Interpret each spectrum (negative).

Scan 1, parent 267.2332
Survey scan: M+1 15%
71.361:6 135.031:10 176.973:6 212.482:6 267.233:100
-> Best ion formula, uncertain: C17H31O2-. A better scan would help confirm this. RT = 4.7 min Collision energy 77.

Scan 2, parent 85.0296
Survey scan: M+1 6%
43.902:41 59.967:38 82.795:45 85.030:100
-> Composition C4H5O2-; not identified further. A better scan would help confirm this. Much of the strong signal is not assigned to this ion. RT = 4.6 min Collision energy 77.

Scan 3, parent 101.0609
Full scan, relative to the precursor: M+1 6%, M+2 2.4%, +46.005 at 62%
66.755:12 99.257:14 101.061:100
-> Composition C5H9O2-; not identified further. A better scan would help confirm this. RT = 4.5 min Collision energy 77.

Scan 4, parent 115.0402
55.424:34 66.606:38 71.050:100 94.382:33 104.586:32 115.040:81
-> Composition C5H7O3-; not identified further. A better scan would help confirm this. RT = 4.7 min Collision energy 77.

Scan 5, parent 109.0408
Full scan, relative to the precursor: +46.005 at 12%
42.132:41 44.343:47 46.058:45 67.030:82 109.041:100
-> Composition C5H5N2O-; not identified further. A better scan would help confirm this. RT = 4.6 min Collision energy 77.

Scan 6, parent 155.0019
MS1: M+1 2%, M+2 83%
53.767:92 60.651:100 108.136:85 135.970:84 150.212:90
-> Best ion formula, uncertain: C3H7O5S-. A better scan would help confirm this. Much of the strong signal is not assigned to this ion. RT = 4.6 min Collision energy 77.

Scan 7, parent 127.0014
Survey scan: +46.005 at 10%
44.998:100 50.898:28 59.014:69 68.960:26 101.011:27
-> Reads as salt cluster ion (C3H4O4Na-). A better scan would help confirm this. Confidence 0.95. RT = 4.7 min Collision energy 77.

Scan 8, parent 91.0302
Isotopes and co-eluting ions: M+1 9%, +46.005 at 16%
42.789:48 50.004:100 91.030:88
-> C5H3N2-; most likely C5H4N2 as [M-H]-. No structure assigned. A better scan would help confirm this. Confidence 0.91. RT = 4.6 min Collision energy 77.
Peak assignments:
- 50.004 C3N- loss of C2H3N
- 91.030 C5H3N2- (precursor)
Candidates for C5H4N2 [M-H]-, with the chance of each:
- Pyrrole-2-carbonitrile, N#Cc1ccc[nH]1 0.34
- 1H-pyrrole-3-carbonitrile, N#Cc1cc[nH]c1 0.07
- pent-2-enedinitrile, N#CC=CCC#N 0.03
- not listed 0.56

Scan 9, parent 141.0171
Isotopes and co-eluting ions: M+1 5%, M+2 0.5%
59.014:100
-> Best ion formula, uncertain: C4H6NaO4-. Another ion of the same compound would help confirm this. Confidence 0.89. RT = 4.5 min Collision energy 77.
Peak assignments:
- 59.014 C2H3O2- loss of C2H3NaO2

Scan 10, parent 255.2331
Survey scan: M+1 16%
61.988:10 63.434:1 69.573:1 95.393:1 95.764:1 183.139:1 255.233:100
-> Composition C16H31O2-; not identified further. A better scan would help confirm this. RT = 4.5 min Collision energy 77.

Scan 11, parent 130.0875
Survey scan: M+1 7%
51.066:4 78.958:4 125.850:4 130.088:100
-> Composition C6H12NO2-; not identified further. RT = 4.6 min Collision energy 77.

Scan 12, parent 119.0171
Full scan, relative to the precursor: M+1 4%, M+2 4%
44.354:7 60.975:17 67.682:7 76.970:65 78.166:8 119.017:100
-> Best ion formula, uncertain: C4H7O2S-. Class: Sulfonyls. Confidence 0.51. RT = 4.7 min Collision energy 77.
Peak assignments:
- 60.975 CHOS- loss of C3H6O
- 76.970 CHO2S- loss of C3H6
- 119.017 C4H7O2S- (precursor)

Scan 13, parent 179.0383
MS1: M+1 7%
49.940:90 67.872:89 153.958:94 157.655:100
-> Best ion formula, uncertain: C6H11O4S-. Another ion of the same compound would help confirm this. Much of the strong signal is not assigned to this ion. RT = 4.6 min Collision energy 77.

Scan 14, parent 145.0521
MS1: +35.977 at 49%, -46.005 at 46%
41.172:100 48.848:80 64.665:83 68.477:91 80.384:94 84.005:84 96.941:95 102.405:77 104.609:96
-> Best ion formula, uncertain: C7H5N4-. A better scan would help confirm this. Much of the strong signal is not assigned to this ion. RT = 4.6 min Collision energy 77.

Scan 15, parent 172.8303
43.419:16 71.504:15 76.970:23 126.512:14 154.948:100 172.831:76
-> Likely inorganic or metal-containing ion. A better scan would help confirm this. Confidence 0.78. The spectrum may be mixed. RT = 4.6 min Collision energy 77.

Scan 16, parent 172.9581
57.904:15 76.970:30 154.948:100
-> Best ion formula, uncertain: C2H5O5S2-. A better scan would help confirm this. Confidence 0.79. The spectrum may be mixed. RT = 4.7 min Collision energy 77.
Peak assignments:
- 76.970 CHO2S- loss of CH4O3S
- 154.948 C2H3O4S2- loss of H2O

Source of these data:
Organism or sample type: Escherichia coli
MS platform: Thermo Orbitrap Exploris 240
Treatment: untreated growth control
Strain: clinical isolate
Material: bacterial cell pellet
Time: 4 h
Dataset: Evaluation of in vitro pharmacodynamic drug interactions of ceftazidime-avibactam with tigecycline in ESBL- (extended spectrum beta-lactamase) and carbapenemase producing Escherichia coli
